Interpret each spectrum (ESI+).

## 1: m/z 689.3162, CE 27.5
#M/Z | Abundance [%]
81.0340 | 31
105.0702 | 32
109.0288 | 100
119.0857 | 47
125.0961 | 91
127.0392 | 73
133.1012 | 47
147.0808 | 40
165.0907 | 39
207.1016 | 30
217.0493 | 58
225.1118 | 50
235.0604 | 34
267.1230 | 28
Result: Best ion formula, uncertain: C36H49O13+. (p = 0.78).
Assigned peaks: 81.0340 C5H5O+ | 105.0702 C8H9+ | 109.0288 C6H5O2+ | 119.0857 C9H11+ | 125.0961 C8H13O+ | 127.0392 C6H7O3+ | 133.1012 C10H13+ | 147.0808 C10H11O+ | 165.0907 C10H13O2+ | 207.1016 C12H15O3+ | 217.0493 C12H9O4+ | 225.1118 C12H17O4+ | 235.0604 C12H11O5+ | 267.1230 C14H19O5+

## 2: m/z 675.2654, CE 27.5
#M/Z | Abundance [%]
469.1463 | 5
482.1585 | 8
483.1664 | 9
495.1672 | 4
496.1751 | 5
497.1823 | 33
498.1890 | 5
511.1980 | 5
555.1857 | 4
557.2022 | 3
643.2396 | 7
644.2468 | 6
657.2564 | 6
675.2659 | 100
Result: Precursor loses H2O to 657.2564, CH4O to 643.2396. Formula: undetermined. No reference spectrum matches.

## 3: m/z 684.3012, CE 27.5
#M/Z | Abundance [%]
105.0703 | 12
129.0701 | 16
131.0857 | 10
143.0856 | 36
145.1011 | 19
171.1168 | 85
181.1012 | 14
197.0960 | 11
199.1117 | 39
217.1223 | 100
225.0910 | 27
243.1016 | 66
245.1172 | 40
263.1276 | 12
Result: Best ion formula, uncertain: C36H46NO12+. (p = 0.80).
Assigned peaks: 105.0703 C8H9+ | 129.0701 C10H9+ | 131.0857 C10H11+ | 143.0856 C11H11+ | 145.1011 C11H13+ | 171.1168 C13H15+ | 181.1012 C14H13+ | 197.0960 C14H13O+ | 199.1117 C14H15O+ | 217.1223 C14H17O2+ | 225.0910 C15H13O2+ | 243.1016 C15H15O3+ | 245.1172 C15H17O3+ | 263.1276 C15H19O4+

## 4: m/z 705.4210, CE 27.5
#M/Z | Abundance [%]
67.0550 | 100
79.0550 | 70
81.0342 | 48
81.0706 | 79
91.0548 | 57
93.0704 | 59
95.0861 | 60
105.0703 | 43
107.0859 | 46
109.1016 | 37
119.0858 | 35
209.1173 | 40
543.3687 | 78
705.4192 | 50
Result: Precursor loses C6H10O5 to 543.3687. Small ions: 119.0858 C9H11+, 109.1016 C8H13+, 107.0859 C8H11+, 105.0703 C8H9+, 95.0861 C7H11+, 93.0704 C7H9+, 91.0548 C7H7+. Commonly read as 91.0548 (benzyl or tropylium), though other structures fit. Formula: undetermined. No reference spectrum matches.

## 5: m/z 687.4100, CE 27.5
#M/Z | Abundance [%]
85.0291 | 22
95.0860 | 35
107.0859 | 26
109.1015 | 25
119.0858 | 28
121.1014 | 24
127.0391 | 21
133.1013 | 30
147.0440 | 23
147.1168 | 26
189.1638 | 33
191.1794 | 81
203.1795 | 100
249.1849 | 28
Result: Best ion formula, uncertain: C39H59O10+. (p = 0.77).
Assigned peaks: 85.0291 C4H5O2+ | 95.0860 C7H11+ | 107.0859 C8H11+ | 109.1015 C8H13+ | 119.0858 C9H11+ | 121.1014 C9H13+ | 127.0391 C6H7O3+ | 133.1013 C10H13+ | 147.0440 C9H7O2+ | 147.1168 C11H15+ | 189.1638 C14H21+ | 191.1794 C14H23+ | 203.1795 C15H23+ | 249.1849 C16H25O2+

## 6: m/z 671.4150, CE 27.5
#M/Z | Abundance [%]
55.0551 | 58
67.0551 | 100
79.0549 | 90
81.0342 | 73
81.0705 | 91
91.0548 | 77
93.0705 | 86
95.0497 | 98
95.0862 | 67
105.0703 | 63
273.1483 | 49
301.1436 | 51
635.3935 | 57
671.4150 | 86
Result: Small ions: 105.0703 C8H9+, 95.0862 C7H11+, 95.0497 C6H7O+, 93.0705 C7H9+, 91.0548 C7H7+, 81.0705 C6H9+. Commonly read as 91.0548 (benzyl or tropylium), though other structures fit. Formula: undetermined. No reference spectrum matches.

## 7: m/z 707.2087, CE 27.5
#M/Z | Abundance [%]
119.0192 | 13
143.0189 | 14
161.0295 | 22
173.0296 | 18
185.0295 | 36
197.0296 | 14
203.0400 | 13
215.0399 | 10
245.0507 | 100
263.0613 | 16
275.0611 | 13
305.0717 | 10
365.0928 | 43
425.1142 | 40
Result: Candidate ion formulas, none certain: C35H35N2O14+ 0.13. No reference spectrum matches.

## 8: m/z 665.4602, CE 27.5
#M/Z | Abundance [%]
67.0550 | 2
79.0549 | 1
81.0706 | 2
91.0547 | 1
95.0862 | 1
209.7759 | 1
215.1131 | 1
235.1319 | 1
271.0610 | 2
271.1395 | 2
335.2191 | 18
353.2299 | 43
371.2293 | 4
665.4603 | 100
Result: C36H66NaO9+; most likely C36H66O9 as [M+Na]+. No structure assigned. (p = 0.74).
Assigned peaks: 67.0550 C5H7+ | 81.0706 C6H9+ | 271.1395 C10H23O8+ | 335.2191 C18H32NaO4+ | 353.2299 C18H34NaO5+ | 371.2293 C16H35O9+ | 665.4603 C36H66NaO9+ precursor

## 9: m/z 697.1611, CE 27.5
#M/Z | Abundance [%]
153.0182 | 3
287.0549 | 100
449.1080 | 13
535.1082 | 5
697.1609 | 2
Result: C30H33O19+; most likely C30H32O19 as [M+H]+. No structure assigned. Class: Flavonoids. (p = 0.85).
Assigned peaks: 287.0549 C15H11O6+ | 449.1080 C21H21O11+ | 535.1082 C24H23O14+ | 697.1609 C30H33O19+ precursor

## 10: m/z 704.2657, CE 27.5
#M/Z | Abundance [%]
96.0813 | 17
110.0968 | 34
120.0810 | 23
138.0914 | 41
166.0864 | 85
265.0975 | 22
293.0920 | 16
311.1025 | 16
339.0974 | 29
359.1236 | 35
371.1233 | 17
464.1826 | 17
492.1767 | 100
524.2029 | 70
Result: Precursor loses C6H12O6 to 524.2029. Small ions: 138.0914 C8H12NO+, 120.0810 C8H10N+, 110.0968 C7H12N+, 96.0813 C6H10N+. Commonly read as 120.0810 (phenylalanine immonium), though other structures fit. Candidate ion formulas, none certain: C29H48NNaO15P+ 0.08. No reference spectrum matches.

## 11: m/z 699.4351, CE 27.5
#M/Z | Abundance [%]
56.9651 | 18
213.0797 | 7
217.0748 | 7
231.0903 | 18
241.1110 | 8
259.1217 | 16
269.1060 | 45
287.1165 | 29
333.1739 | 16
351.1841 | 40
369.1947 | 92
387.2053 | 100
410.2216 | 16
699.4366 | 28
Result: Candidate ion formulas, none certain: C36H64N2O9P+ 0.16. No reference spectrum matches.

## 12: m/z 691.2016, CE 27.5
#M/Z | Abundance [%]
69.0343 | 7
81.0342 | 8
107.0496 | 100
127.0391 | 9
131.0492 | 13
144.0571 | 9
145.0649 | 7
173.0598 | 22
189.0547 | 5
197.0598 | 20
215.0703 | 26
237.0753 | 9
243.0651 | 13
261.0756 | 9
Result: Best ion formula, uncertain: C36H35O14+. (p = 0.53).
Assigned peaks: 69.0343 C4H5O+ | 81.0342 C5H5O+ | 107.0496 C7H7O+ | 127.0391 C6H7O3+ | 131.0492 C9H7O+ | 145.0649 C10H9O+ | 173.0598 C11H9O2+ | 189.0547 C11H9O3+ | 197.0598 C13H9O2+ | 215.0703 C13H11O3+ | 237.0753 C12H13O5+ | 243.0651 C14H11O4+ | 261.0756 C14H13O5+

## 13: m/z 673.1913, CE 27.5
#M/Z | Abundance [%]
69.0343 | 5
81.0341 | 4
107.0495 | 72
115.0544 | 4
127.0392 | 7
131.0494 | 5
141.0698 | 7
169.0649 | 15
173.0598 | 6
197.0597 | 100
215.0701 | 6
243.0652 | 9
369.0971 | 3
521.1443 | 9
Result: Best ion formula, uncertain: C36H33O13+. (p = 0.53).
Assigned peaks: 69.0343 C4H5O+ | 107.0495 C7H7O+ | 127.0392 C6H7O3+ | 131.0494 C9H7O+ | 141.0698 C11H9+ | 169.0649 C12H9O+ | 173.0598 C11H9O2+ | 197.0597 C13H9O2+ | 215.0701 C13H11O3+ | 243.0652 C14H11O4+ | 521.1443 C28H25O10+

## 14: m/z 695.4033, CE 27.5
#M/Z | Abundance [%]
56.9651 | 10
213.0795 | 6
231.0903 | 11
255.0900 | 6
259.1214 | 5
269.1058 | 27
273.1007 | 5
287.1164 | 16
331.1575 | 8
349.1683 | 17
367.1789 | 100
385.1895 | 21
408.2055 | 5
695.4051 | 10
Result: Candidate ion formulas, none certain: C36H60N2O9P+ 0.35. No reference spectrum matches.

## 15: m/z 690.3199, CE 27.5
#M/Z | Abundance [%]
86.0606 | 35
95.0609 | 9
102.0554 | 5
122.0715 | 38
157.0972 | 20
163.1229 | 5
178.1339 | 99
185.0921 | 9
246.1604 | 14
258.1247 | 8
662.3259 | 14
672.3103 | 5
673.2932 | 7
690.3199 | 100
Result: Precursor loses CO to 662.3259. Small ions: 157.0972 C7H13N2O2+, 122.0715 C6H8N3+, 95.0609 C5H7N2+, 86.0606 C4H8NO+. Candidate ion formulas, none certain: C29H48N5O14+ 0.08. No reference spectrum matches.

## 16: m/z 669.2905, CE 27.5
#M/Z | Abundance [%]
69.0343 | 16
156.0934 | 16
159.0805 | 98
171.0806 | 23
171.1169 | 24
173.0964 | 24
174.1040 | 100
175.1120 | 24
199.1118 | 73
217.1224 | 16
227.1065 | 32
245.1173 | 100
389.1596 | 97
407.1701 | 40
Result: C36H45O12+; most likely C36H44O12 as [M+H]+. No structure assigned. (p = 0.90).
Assigned peaks: 69.0343 C4H5O+ | 156.0934 C12H12+• | 159.0805 C11H11O+ | 171.0806 C12H11O+ | 171.1169 C13H15+ | 173.0964 C12H13O+ | 174.1040 C12H14O+• | 175.1120 C12H15O+ | 199.1118 C14H15O+ | 217.1224 C14H17O2+ | 227.1065 C15H15O2+ | 245.1173 C15H17O3+ | 389.1596 C21H25O7+ | 407.1701 C21H27O8+

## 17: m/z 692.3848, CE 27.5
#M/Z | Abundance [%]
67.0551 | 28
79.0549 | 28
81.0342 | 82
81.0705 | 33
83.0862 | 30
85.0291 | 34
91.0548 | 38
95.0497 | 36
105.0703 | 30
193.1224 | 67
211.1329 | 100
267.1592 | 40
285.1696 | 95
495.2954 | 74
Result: A weak lead: MGDG 24:4;O4, C33H54O14, [M+NH4]+. (p = 0.56).
Assigned peaks: 67.0551 C5H7+ | 79.0549 C6H7+ | 81.0342 C5H5O+ | 81.0705 C6H9+ | 83.0862 C6H11+ | 85.0291 C4H5O2+ | 91.0548 C7H7+ | 95.0497 C6H7O+ | 105.0703 C8H9+ | 193.1224 C12H17O2+ | 211.1329 C12H19O3+ | 267.1592 C15H23O4+ | 285.1696 C15H25O5+ | 495.2954 C27H43O8+

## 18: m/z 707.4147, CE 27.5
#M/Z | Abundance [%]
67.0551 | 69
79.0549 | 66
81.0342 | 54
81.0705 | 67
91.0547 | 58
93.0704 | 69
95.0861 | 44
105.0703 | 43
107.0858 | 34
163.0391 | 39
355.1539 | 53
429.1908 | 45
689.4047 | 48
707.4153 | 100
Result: Precursor loses H2O to 689.4047. Small ions: 107.0858 C8H11+, 105.0703 C8H9+, 95.0861 C7H11+, 93.0704 C7H9+, 91.0547 C7H7+, 81.0705 C6H9+. Commonly read as 91.0547 (benzyl or tropylium), though other structures fit. Formula: undetermined. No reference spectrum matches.

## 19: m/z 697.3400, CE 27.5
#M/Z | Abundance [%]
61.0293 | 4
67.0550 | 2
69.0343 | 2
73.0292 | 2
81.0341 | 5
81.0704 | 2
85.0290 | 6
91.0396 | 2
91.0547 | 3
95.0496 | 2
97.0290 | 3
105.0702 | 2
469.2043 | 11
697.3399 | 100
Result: A weak lead: MGDG 24:4;O4, C33H54O14, [M+Na]+. (p = 0.52).
Assigned peaks: 61.0293 C2H5O2+ | 67.0550 C5H7+ | 69.0343 C4H5O+ | 73.0292 C3H5O2+ | 81.0341 C5H5O+ | 81.0704 C6H9+ | 85.0290 C4H5O2+ | 91.0396 C3H7O3+ | 91.0547 C7H7+ | 95.0496 C6H7O+ | 97.0290 C5H5O2+ | 105.0702 C8H9+ | 469.2043 C21H34NaO10+ | 697.3399 C33H54NaO14+ precursor

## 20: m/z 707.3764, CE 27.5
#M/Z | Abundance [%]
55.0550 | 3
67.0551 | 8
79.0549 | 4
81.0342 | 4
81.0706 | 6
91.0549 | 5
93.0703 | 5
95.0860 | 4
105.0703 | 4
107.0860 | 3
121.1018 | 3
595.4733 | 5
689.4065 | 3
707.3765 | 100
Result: Small ions: 121.1018 C9H13+, 107.0860 C8H11+, 105.0703 C8H9+, 95.0860 C7H11+, 93.0703 C7H9+, 91.0549 C7H7+. Commonly read as 91.0549 (benzyl or tropylium), though other structures fit. Formula: undetermined. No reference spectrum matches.

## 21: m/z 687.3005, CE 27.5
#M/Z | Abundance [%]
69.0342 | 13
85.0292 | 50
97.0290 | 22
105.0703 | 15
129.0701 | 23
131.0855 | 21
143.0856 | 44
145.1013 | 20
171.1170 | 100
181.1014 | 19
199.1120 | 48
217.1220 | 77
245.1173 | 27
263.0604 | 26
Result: Best ion formula, uncertain: C36H47O13+. (p = 0.55).
Ranked candidates for C36H46O13 [M+H]+: C=C(C(=O)OC1C(CO)OC(OCC2CCC3CC4(OC(=O)C3=C)C(C)=CC(=O)C24)C(O)C1O)C1CCC(CO)C2C(=O)C=C(C)C2(O)C1 (22%) | none of these (78%)
Assigned peaks: 69.0342 C4H5O+ | 85.0292 C4H5O2+ | 97.0290 C5H5O2+ | 105.0703 C8H9+ | 129.0701 C10H9+ | 131.0855 C10H11+ | 143.0856 C11H11+ | 145.1013 C11H13+ | 171.1170 C13H15+ | 181.1014 C14H13+ | 199.1120 C14H15O+ | 217.1220 C14H17O2+ | 245.1173 C15H17O3+

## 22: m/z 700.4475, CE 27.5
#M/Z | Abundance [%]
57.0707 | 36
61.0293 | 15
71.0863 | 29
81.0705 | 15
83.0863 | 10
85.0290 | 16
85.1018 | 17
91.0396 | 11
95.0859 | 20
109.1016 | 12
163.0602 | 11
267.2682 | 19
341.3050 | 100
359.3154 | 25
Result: Best ion formula, uncertain: C33H66NO14+.
Assigned peaks: 57.0707 C4H9+ | 61.0293 C2H5O2+ | 71.0863 C5H11+ | 81.0705 C6H9+ | 83.0863 C6H11+ | 85.0290 C4H5O2+ | 85.1018 C6H13+ | 91.0396 C3H7O3+ | 95.0859 C7H11+ | 109.1016 C8H13+ | 163.0602 C6H11O5+ | 267.2682 C18H35O+ | 341.3050 C21H41O3+ | 359.3154 C21H43O4+

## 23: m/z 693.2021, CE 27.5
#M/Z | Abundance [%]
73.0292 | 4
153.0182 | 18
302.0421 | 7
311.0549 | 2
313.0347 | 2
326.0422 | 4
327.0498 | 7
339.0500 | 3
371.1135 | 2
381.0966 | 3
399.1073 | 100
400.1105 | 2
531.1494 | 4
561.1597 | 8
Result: Best ion formula, uncertain: C32H37O17+. (p = 0.65).
Assigned peaks: 73.0292 C3H5O2+ | 153.0182 C7H5O4+ | 327.0498 C17H11O7+ | 399.1073 C21H19O8+

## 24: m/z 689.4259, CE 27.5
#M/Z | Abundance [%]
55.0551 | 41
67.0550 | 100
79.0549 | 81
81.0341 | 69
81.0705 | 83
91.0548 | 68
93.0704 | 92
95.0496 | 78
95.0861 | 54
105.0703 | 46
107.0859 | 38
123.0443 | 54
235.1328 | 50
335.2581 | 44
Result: Small ions: 123.0443 C7H7O2+, 107.0859 C8H11+, 105.0703 C8H9+, 95.0861 C7H11+, 95.0496 C6H7O+, 93.0704 C7H9+, 91.0548 C7H7+, 81.0705 C6H9+, 81.0341 C5H5O+, 79.0549 C6H7+. Commonly read as 91.0548 (benzyl or tropylium), though other structures fit. Formula: undetermined. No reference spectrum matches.

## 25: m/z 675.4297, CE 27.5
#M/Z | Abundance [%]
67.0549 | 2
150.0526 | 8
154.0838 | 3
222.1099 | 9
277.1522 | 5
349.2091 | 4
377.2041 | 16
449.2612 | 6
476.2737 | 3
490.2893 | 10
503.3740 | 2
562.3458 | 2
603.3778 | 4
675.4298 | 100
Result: Best ion formula, uncertain: C34H60N4NaO8+. (p = 0.51).
Assigned peaks: 67.0549 C5H7+ | 150.0526 C6H9NNaO2+ | 154.0838 C6H13NNaO2+ | 349.2091 C14H29N4O6+ | 377.2041 C15H29N4O7+ | 449.2612 C19H37N4O8+ | 476.2737 C23H39N3NaO6+ | 490.2893 C24H41N3NaO6+ | 503.3740 C31H51O5+ | 675.4298 C34H60N4NaO8+ precursor

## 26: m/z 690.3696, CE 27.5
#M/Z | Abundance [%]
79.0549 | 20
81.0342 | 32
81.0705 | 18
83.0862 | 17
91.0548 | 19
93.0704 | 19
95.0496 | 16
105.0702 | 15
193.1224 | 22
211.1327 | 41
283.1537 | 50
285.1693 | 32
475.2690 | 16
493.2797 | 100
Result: A weak lead: MGDG 24:5;O4, C33H52O14, [M+NH4]+. (p = 0.52).
Assigned peaks: 79.0549 C6H7+ | 81.0342 C5H5O+ | 81.0705 C6H9+ | 83.0862 C6H11+ | 91.0548 C7H7+ | 93.0704 C7H9+ | 95.0496 C6H7O+ | 105.0702 C8H9+ | 193.1224 C12H17O2+ | 211.1327 C12H19O3+ | 283.1537 C15H23O5+ | 285.1693 C15H25O5+ | 493.2797 C27H41O8+

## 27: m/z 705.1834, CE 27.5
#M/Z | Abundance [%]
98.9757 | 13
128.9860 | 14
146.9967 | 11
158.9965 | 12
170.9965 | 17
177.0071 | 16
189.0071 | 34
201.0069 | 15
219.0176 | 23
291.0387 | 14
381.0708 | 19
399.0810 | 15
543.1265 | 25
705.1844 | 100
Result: Formula: undetermined. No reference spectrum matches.

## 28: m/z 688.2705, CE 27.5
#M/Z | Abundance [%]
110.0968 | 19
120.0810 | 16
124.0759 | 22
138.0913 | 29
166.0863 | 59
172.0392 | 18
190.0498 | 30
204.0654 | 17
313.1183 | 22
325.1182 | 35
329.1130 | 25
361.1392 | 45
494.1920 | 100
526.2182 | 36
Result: Precursor loses C6H10O5 to 526.2182. Small ions: 138.0913 C8H12NO+, 124.0759 C7H10NO+, 120.0810 C8H10N+, 110.0968 C7H12N+. Commonly read as 120.0810 (phenylalanine immonium), though other structures fit. Formula: undetermined. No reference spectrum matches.

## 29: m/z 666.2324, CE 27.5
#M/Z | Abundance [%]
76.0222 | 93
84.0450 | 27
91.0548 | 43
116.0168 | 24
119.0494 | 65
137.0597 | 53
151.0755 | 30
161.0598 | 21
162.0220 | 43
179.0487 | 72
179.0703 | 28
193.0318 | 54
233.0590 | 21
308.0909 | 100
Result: Small ions: 91.0548 C7H7+, 84.0450 C4H6NO+. Commonly read as 91.0548 (benzyl or tropylium), 84.0450 (glutamate or glutamine fragment), though other structures fit. Formula: undetermined. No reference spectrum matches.

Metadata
Study organism: Taraxacum mongolicum
Instrument: Q Exactive
Data set: Reference metabolome of Taraxacum mongolicum, several tissues, redundant spectra removed
